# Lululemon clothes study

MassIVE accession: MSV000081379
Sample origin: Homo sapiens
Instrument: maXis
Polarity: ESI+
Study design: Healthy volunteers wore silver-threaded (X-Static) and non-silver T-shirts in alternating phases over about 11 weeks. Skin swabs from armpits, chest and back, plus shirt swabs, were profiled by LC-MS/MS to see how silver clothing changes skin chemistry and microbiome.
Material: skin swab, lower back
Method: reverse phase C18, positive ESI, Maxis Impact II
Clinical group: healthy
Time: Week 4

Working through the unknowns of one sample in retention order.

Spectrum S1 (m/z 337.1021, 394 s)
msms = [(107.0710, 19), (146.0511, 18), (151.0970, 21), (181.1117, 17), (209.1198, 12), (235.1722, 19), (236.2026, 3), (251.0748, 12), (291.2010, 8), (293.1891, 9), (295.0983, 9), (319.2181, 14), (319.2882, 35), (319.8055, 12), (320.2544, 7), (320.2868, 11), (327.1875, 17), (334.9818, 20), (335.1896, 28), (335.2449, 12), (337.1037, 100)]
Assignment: Ion formula probably C18H18NaO5+. Another ion of the same compound would help confirm this. Much of the strong signal is not assigned to this ion.

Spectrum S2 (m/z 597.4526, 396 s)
msms = [(89.0581, 21, "C4H9O2+"), (91.0623, 16), (101.0942, 14), (115.1125, 45, "C7H15O+"), (116.1158, 23), (117.0876, 21), (133.0871, 30, "C6H13O3+"), (173.1532, 100, "C10H21O2+"), (177.1157, 19), (213.2318, 14), (231.1938, 36, "C13H27O3+"), (232.1947, 15), (248.1453, 15), (279.1584, 15, "C16H23O4+"), (289.2262, 14), (291.2036, 17), (301.2603, 14), (395.2989, 16, "C20H43O7+"), (415.2562, 18, "C18H39O10+"), (583.4382, 34, "C30H63O10+ (CH2 lost)"), (595.3387, 16), (597.4587, 20, "C31H65O10+ precursor")]
Assignment: Ion formula probably C31H65O10+. A better scan would help confirm this.
Candidates for C31H64O10 [M+H]+, with the chance of each: CCCCOCC(C)OCC(C)OCC(C)OCC(C)OCC(C)OCC(C)OCC(C)OCC(C)OCC(C)O (0.15); CCCCOC(C)COC(C)COC(C)COC(C)COC(C)COC(C)COC(C)COC(C)COC(C)CO (0.12); not listed (0.73)

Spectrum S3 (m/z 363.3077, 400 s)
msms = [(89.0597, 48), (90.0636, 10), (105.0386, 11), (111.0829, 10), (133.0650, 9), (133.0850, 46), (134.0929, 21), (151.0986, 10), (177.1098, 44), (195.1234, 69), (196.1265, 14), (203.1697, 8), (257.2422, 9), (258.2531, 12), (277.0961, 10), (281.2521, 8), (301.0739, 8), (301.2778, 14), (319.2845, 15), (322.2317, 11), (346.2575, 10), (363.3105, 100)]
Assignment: Ion formula probably C20H43O5+. A better scan would help confirm this.

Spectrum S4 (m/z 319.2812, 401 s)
msms = [(85.1022, 12, "C6H13+"), (89.0601, 50), (89.0798, 13), (107.0706, 8, "C4H11O3+"), (111.1143, 12), (113.1324, 11, "C8H17+"), (114.0620, 8), (114.0812, 10), (133.0847, 50), (134.0914, 12), (150.8332, 7), (151.0971, 100, "C6H15O4+"), (169.1946, 15, "C12H25+"), (188.9125, 8), (213.2465, 7), (227.0617, 7), (229.1461, 7), (257.2457, 13, "C16H33O2+ (C2H6O2 lost)"), (258.2601, 8), (263.1896, 11), (273.0468, 7), (319.2833, 54, "C18H39O4+ precursor")]
Assignment: C18H39O4+; most likely C18H38O4 as [M+H]+. No structure assigned. A better scan would help confirm this.
Candidates for C18H38O4 [M+H]+, with the chance of each: Triethylene Glycol Monododecyl Ether, CCCCCCCCCCCCOCCOCCOCCO (0.13); not listed (0.87)

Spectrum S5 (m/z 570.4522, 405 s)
msms = [(89.0629, 18), (112.1201, 6), (133.0857, 21, "C6H13O3+"), (150.9971, 8), (152.1151, 6), (177.1104, 10, "C8H17O4+"), (226.1535, 7), (270.0180, 8), (271.2621, 9, "C17H35O2+"), (283.1813, 10), (329.1718, 6), (333.2491, 6), (371.2222, 10), (381.2088, 7), (456.3134, 7, "C21H46NO9+"), (487.3562, 8), (488.3587, 7), (500.2641, 7), (517.0163, 9), (553.4323, 52, "C29H61O9+ (NH3 lost)"), (554.4313, 23, "C28H60NO9+ (CH4 lost)"), (570.4573, 100, "C29H64NO9+ precursor")]
Assignment: Ion formula C29H64NO9+; adduct and structure open. Likely class: Organooxygen compounds. A better scan would help confirm this.

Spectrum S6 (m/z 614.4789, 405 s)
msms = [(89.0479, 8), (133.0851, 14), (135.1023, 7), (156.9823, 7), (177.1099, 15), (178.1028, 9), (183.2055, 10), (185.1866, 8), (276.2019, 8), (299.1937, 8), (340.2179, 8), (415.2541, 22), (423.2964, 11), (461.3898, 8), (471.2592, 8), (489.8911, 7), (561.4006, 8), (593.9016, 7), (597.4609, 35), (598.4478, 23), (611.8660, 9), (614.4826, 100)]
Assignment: Ion formula probably C31H68NO10+. A better scan would help confirm this.

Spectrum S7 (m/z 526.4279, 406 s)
msms = [(85.0313, 8), (89.0605, 14), (97.1011, 8, "C7H13+"), (133.0860, 45), (139.1480, 8, "C10H19+"), (239.1339, 8), (246.0232, 8), (261.1100, 10), (273.1588, 10), (273.1852, 9, "C18H25O2+"), (315.2920, 11), (327.1986, 27, "C14H31O8+"), (412.3223, 8), (442.1443, 10), (443.3483, 15), (444.3360, 15), (467.1827, 10), (509.4062, 72, "C27H57O8+ (NH3 lost)"), (510.4075, 36), (524.0042, 9), (524.3804, 8), (526.4318, 100, "C27H60NO8+ precursor")]
Assignment: C27H60NO8+; most likely C27H56O8 as [M+NH4]+. No structure assigned. Likely class: Organooxygen compounds. A better scan would help confirm this.
Candidates for C27H56O8 [M+NH4]+, with the chance of each: CCCCCCCCCCCCCOCCOCCOCCOCCOCCOCCOCCO (0.18); CC(C)CCCCCCCCCCOCCOCCOCCOCCOCCOCCOCCO (0.13); not listed (0.69)

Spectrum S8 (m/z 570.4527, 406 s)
msms = [(89.0586, 19, "C4H9O2+"), (109.1000, 8, "C8H13+"), (117.1518, 7), (128.1343, 7), (129.0896, 8, "C7H13O2+"), (131.1076, 6, "C7H15O2+"), (133.0853, 29, "C6H13O3+"), (141.1637, 6, "C10H21+"), (177.1111, 20, "C8H17O4+"), (185.0051, 6), (191.1086, 7, "C12H15O2+"), (243.2076, 6), (261.1093, 8), (275.2528, 8), (315.2915, 11), (369.2697, 6), (371.2263, 6, "C16H35O9+"), (487.3621, 15), (488.3651, 11), (553.4333, 60, "C29H61O9+ (NH3 lost)"), (554.4322, 23, "C28H60NO9+ (CH4 lost)"), (570.4580, 100, "C29H64NO9+ precursor")]
Assignment: Ion formula C29H64NO9+; adduct and structure open. Likely class: Organooxygen compounds. A better scan would help confirm this.

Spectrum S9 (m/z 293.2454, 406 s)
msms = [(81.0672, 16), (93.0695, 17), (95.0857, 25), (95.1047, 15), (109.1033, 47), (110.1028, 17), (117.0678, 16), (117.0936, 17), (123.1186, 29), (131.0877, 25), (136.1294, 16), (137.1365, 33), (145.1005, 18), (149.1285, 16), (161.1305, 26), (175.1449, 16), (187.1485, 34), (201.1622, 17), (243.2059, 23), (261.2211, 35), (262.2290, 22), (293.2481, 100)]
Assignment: Ion formula probably C19H33O2+. Much of the strong signal is not assigned to this ion.

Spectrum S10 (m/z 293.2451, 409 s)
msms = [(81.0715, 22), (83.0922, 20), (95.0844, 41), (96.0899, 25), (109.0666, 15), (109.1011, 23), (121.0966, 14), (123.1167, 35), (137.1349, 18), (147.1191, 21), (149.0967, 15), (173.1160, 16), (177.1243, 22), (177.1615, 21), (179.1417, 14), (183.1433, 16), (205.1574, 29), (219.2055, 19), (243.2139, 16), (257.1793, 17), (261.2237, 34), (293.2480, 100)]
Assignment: C19H33O2+; most likely C19H32O2 as [M+H]+. No structure assigned.

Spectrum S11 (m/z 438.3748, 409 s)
msms = [(89.0584, 25), (113.1408, 13), (133.0851, 38), (134.0876, 12), (151.0949, 12, "C6H15O4+"), (155.1014, 16), (161.0882, 13), (177.1111, 12), (189.1643, 12, "C14H21+"), (197.1544, 16, "C12H21O2+"), (211.1056, 14), (219.1230, 12, "C10H19O5+"), (239.1437, 22), (261.1418, 12), (293.1888, 12), (315.1426, 12), (411.2510, 15), (419.2495, 12), (421.3537, 100, "C23H49O6+ (NH3 lost)"), (422.3525, 33, "C22H48NO6+ (CH4 lost)"), (423.4108, 13), (438.3743, 24, "C23H52NO6+ precursor")]
Assignment: Ion formula C23H52NO6+; adduct and structure open. Likely class: Organooxygen compounds. A better scan would help confirm this.

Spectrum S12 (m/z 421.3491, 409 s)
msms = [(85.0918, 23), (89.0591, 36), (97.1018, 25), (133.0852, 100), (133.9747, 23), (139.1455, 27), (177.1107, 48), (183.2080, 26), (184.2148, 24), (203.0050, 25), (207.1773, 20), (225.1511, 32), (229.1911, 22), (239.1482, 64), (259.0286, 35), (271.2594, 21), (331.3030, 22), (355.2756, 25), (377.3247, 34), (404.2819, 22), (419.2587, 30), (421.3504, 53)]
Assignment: Ion formula probably C23H49O6+. A better scan would help confirm this. Much of the strong signal is not assigned to this ion.

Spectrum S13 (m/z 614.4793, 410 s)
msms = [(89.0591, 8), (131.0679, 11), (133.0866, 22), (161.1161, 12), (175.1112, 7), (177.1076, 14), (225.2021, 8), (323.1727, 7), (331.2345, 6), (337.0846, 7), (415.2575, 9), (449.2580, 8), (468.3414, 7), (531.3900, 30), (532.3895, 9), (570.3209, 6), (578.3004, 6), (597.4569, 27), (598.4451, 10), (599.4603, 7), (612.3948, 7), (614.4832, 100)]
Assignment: Ion formula probably C31H68NO10+. A better scan would help confirm this.

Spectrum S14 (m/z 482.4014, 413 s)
msms = [(89.0609, 10), (97.0981, 11), (99.1258, 11), (114.1388, 12), (133.0865, 44), (174.9713, 10), (179.1155, 12), (197.0996, 9), (211.1351, 9), (230.1665, 10), (235.2245, 10), (237.1434, 11), (271.2863, 11), (283.1723, 74, "C12H27O7+"), (283.3237, 13), (303.1132, 10), (399.3091, 20), (465.3801, 100, "C25H53O7+ (NH3 lost)"), (466.3802, 39), (467.4977, 10), (477.1665, 11), (482.4025, 37, "C25H56NO7+ precursor")]
Assignment: Ion formula probably C25H56NO7+. A better scan would help confirm this.
Candidates for C25H52O7 [M+NH4]+, with the chance of each: CCCCCCCCCCCCCOCCOCCOCCOCCOCCOCCO (0.21); CC(C)CCCCCCCCCCOCCOCCOCCOCCOCCOCCO (0.10); not listed (0.69)

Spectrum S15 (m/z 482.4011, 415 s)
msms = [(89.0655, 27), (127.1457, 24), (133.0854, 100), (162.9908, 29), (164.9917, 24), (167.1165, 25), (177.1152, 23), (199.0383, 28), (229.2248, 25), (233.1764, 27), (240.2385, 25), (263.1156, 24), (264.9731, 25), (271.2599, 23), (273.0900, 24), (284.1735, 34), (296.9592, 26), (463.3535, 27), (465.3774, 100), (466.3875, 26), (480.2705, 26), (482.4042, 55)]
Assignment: Ion formula probably C25H56NO7+. A better scan would help confirm this. Much of the strong signal is not assigned to this ion.

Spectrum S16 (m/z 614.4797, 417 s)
msms = [(89.0607, 7, "C4H9O2+"), (99.1157, 6, "C7H15+"), (115.1065, 7), (117.0891, 7), (133.0872, 12, "C6H13O3+"), (177.1121, 21, "C8H17O4+"), (219.2143, 7), (221.1380, 7, "C10H21O5+"), (227.2416, 7), (261.0870, 7), (265.1670, 11), (266.0693, 6), (267.1684, 7), (296.2314, 6), (331.2449, 8), (385.3097, 8), (461.0043, 7), (593.4132, 7), (597.4550, 46, "C31H65O10+ (NH3 lost)"), (598.4592, 13), (611.4175, 7), (614.4843, 100, "C31H68NO10+ precursor")]
Assignment: Ion formula C31H68NO10+; adduct and structure open. Likely class: Organooxygen compounds. A better scan would help confirm this.

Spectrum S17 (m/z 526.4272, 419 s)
msms = [(89.0606, 23), (117.0869, 5), (133.0838, 31), (134.0900, 10), (177.1106, 28), (183.2112, 7, "C13H27+"), (185.0752, 5), (209.1510, 6), (210.1516, 5), (239.1401, 5), (271.2585, 8), (272.2587, 7, "C16H34NO2+"), (283.1758, 7, "C12H27O7+"), (309.1899, 5), (315.2869, 11), (316.2923, 6), (327.1993, 29, "C14H31O8+"), (509.3305, 6), (509.4035, 93, "C27H57O8+ (NH3 lost)"), (510.4059, 25), (511.4080, 12), (526.4293, 100, "C27H60NO8+ precursor")]
Assignment: C27H60NO8+; most likely C27H56O8 as [M+NH4]+. No structure assigned. Likely class: Organooxygen compounds.
Candidates for C27H56O8 [M+NH4]+, with the chance of each: CCCCCCCCCCCCCOCCOCCOCCOCCOCCOCCOCCO (0.22); CC(C)CCCCCCCCCCOCCOCCOCCOCCOCCOCCOCCO (0.16); not listed (0.62)

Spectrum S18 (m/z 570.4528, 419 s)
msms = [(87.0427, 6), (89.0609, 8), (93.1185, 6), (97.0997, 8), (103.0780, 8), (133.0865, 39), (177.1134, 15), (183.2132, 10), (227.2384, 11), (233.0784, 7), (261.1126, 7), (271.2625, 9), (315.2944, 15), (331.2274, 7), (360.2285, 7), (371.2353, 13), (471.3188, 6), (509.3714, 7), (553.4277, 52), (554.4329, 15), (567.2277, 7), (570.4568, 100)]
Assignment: Ion formula C29H64NO9+; adduct and structure open. A better scan would help confirm this.

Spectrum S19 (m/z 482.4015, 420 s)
msms = [(89.0611, 6), (133.0854, 14), (177.1120, 8), (271.2640, 10), (283.1744, 20, "C12H27O7+"), (284.1726, 4, "C11H26NO7+"), (315.2889, 5), (465.3776, 100, "C25H53O7+ (NH3 lost)"), (466.3805, 19), (467.3816, 6), (482.4033, 42, "C25H56NO7+ precursor")]
Assignment: C25H56NO7+; most likely C25H52O7 as [M+NH4]+. No structure assigned. Likely class: Organooxygen compounds.
Candidates for C25H52O7 [M+NH4]+, with the chance of each: CCCCCCCCCCCCCOCCOCCOCCOCCOCCOCCO (0.33); CC(C)CCCCCCCCCCOCCOCCOCCOCCOCCOCCO (0.15); not listed (0.52)

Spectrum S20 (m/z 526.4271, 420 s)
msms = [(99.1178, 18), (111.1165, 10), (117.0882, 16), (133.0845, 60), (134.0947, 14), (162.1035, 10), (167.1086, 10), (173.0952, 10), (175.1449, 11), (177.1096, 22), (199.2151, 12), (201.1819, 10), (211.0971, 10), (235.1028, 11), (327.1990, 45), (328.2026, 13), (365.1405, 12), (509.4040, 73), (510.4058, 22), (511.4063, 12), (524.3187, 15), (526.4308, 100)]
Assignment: Ion formula probably C27H60NO8+. A better scan would help confirm this.

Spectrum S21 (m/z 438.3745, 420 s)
msms = [(83.0850, 4, "C6H11+"), (87.0429, 4, "C4H7O2+"), (89.0602, 7), (90.0693, 5), (105.0753, 6), (111.0829, 5), (111.1157, 5, "C8H15+"), (133.0854, 23), (177.1123, 9), (178.1225, 6, "C11H16NO+"), (219.1202, 5, "C10H19O5+"), (221.1086, 4), (239.1499, 36, "C10H23O6+"), (239.1930, 4), (241.1157, 5), (271.2643, 4), (283.1992, 4), (341.2398, 5), (421.3513, 100, "C23H49O6+ (NH3 lost)"), (422.3535, 26), (423.3602, 15), (438.3765, 12, "C23H52NO6+ precursor")]
Assignment: Ion formula probably C23H52NO6+.
Candidates for C23H48O6 [M+NH4]+, with the chance of each: 2-[2-[2-[2-(2-tridecoxyethoxy)ethoxy]ethoxy]ethoxy]ethanol, CCCCCCCCCCCCCOCCOCCOCCOCCOCCO (0.22); not listed (0.78)

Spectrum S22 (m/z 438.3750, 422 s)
msms = [(89.0606, 16), (127.1474, 6, "C9H19+"), (133.0611, 6), (133.0863, 9), (152.0977, 6), (155.1088, 7), (172.1243, 7), (177.1105, 18), (195.1242, 7, "C8H19O5+"), (239.1480, 26, "C10H23O6+"), (240.1423, 6, "C9H22NO6+"), (271.2611, 6), (378.3297, 7), (421.1871, 7), (421.2554, 7), (421.3524, 100, "C23H49O6+ (NH3 lost)"), (422.3553, 39), (422.4031, 7), (423.3618, 7), (429.7571, 6), (435.9180, 6), (438.3787, 24, "C23H52NO6+ precursor")]
Assignment: C23H52NO6+; most likely C23H48O6 as [M+NH4]+. No structure assigned. Likely class: Organooxygen compounds.
Candidates for C23H48O6 [M+NH4]+, with the chance of each: 2-[2-[2-[2-(2-tridecoxyethoxy)ethoxy]ethoxy]ethoxy]ethanol, CCCCCCCCCCCCCOCCOCCOCCOCCOCCO (0.37); CCCCCCCCCCC(C)COCCOCCOCCOCCOCCO (in silico) (0.03); not listed (0.60)
